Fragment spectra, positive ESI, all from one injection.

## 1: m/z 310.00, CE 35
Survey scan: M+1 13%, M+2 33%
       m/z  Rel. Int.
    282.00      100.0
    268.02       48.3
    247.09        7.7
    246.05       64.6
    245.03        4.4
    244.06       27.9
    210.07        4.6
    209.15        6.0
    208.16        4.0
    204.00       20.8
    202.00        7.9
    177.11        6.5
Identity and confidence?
Reads as inorganic or metal-containing ion. A better scan would help confirm this. Retention time: 0.6 min.

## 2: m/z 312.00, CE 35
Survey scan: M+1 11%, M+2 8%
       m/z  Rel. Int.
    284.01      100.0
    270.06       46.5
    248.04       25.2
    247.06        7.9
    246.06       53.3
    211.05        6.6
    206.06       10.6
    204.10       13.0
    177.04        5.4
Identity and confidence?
Reads as inorganic or metal-containing ion. A better scan would help confirm this. Retention time: 0.6 min.

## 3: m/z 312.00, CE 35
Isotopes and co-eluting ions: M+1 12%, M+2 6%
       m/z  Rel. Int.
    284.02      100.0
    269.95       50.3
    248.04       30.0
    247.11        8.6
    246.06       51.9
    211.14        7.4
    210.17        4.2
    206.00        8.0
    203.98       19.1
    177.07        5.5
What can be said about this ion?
Reads as inorganic or metal-containing ion. A better scan would help confirm this. Retention time: 0.6 min.

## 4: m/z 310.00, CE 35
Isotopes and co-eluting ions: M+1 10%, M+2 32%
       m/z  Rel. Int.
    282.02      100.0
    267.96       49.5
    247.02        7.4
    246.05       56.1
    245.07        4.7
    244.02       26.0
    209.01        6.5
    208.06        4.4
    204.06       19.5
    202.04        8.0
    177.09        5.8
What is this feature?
Reads as inorganic or metal-containing ion. A better scan would help confirm this. Retention time: 0.7 min.

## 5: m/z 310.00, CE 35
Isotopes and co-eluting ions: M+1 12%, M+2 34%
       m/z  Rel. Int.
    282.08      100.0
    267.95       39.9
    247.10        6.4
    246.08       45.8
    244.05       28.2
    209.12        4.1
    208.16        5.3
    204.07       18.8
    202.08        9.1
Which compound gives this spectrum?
Reads as inorganic or metal-containing ion. A better scan would help confirm this. Retention time: 0.7 min.

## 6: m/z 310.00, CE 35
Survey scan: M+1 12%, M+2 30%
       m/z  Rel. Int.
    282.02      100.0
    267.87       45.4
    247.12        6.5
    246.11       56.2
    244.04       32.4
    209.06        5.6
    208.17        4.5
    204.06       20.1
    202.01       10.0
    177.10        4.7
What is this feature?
Reads as inorganic or metal-containing ion. A better scan would help confirm this. Retention time: 0.6 min.

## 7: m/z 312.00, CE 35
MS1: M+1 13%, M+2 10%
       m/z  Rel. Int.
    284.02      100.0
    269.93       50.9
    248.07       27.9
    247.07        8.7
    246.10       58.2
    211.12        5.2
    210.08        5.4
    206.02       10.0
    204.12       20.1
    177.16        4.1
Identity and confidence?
Reads as inorganic or metal-containing ion. A better scan would help confirm this. Retention time: 0.7 min.

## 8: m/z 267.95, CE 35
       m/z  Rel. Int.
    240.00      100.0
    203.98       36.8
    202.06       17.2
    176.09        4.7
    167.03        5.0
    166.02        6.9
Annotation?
Reads as inorganic or metal-containing ion. A better scan would help confirm this. Retention time: 0.6 min.

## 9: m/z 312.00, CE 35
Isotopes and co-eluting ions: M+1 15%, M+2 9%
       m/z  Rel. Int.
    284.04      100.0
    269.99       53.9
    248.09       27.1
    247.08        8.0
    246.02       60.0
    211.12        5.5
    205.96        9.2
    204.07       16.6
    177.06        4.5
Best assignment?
Reads as inorganic or metal-containing ion. A better scan would help confirm this. Retention time: 0.5 min.

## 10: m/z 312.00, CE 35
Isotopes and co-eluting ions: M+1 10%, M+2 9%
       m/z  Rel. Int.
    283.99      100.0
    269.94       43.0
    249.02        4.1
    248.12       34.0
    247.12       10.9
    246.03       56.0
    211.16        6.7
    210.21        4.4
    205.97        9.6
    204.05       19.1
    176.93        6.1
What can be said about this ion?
Reads as inorganic or metal-containing ion. A better scan would help confirm this. Retention time: 0.7 min.

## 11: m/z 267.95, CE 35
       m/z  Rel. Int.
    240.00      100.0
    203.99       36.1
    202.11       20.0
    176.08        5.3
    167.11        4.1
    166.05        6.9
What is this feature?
Reads as inorganic or metal-containing ion. A better scan would help confirm this. Retention time: 0.7 min.

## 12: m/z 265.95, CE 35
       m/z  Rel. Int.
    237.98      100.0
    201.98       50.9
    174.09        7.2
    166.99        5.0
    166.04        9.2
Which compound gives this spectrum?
Reads as inorganic or metal-containing ion. A better scan would help confirm this. Retention time: 0.6 min.

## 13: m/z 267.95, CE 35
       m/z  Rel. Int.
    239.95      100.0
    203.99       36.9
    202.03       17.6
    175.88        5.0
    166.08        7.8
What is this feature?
Reads as inorganic or metal-containing ion. A better scan would help confirm this. Retention time: 0.5 min.

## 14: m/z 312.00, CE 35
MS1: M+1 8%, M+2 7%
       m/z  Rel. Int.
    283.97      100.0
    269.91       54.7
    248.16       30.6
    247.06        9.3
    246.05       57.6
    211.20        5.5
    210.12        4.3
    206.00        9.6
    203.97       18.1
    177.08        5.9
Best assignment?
Reads as inorganic or metal-containing ion. A better scan would help confirm this. Retention time: 0.6 min.

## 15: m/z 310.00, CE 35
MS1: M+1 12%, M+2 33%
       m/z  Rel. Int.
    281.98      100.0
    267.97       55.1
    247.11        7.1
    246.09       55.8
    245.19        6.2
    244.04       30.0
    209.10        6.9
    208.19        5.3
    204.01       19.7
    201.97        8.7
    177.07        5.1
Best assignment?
Reads as inorganic or metal-containing ion. A better scan would help confirm this. Retention time: 0.6 min.

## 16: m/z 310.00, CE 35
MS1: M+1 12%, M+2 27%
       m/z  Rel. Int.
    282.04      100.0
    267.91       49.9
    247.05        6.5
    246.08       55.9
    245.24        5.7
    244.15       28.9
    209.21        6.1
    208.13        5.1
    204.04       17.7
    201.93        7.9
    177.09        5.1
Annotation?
Reads as inorganic or metal-containing ion. A better scan would help confirm this. Retention time: 0.6 min.

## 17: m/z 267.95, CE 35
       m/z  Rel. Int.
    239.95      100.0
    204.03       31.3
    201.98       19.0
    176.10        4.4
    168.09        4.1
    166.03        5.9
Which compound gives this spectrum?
Reads as inorganic or metal-containing ion. A better scan would help confirm this. Retention time: 0.6 min.

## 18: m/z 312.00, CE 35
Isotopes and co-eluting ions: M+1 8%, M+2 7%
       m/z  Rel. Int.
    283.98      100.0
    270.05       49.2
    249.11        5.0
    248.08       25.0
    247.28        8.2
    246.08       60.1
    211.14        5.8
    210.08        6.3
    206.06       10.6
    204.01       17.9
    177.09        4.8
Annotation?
Reads as inorganic or metal-containing ion. A better scan would help confirm this. Retention time: 0.6 min.

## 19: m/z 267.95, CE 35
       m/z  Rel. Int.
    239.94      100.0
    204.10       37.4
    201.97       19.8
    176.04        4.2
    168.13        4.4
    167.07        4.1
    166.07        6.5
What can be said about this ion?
Reads as inorganic or metal-containing ion. A better scan would help confirm this. Retention time: 0.7 min.

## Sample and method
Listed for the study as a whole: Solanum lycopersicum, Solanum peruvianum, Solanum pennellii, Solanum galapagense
Instrument: LTQ-FT (Thermo Fisher Scientific)
Sample: organism: Solanum pennellii; tissue: fruit; cultivar: LA0716
Project: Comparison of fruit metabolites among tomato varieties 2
